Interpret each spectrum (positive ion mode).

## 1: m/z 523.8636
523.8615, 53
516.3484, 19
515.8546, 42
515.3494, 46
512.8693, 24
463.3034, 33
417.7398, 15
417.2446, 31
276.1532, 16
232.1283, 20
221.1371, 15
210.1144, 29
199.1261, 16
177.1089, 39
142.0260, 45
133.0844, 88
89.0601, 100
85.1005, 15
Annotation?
Small ions: 89.0601 C4H9O2+, 85.1005 C6H13+. Formula: undetermined. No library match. RT = 420 s

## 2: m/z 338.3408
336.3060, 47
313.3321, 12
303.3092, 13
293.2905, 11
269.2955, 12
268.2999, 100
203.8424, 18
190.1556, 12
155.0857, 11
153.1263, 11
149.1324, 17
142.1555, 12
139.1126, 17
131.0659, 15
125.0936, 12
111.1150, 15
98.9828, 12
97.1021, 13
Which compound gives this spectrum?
C22H44NO+; most likely C22H43NO as [M+H]+. No structure assigned. RT = 422 s

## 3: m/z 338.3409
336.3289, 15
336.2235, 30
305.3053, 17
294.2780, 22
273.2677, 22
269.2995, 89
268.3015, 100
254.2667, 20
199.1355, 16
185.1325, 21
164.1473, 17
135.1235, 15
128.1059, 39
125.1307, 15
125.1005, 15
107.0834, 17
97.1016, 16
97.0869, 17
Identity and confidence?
Tentative composition C22H44NO+. RT = 424 s

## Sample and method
Source: Homo sapiens
Mass spectrometer: maXis impact HD
This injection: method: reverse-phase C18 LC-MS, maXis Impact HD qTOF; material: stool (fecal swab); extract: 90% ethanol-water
Data set: American Gut Phase 1 - Metabolomics
Repository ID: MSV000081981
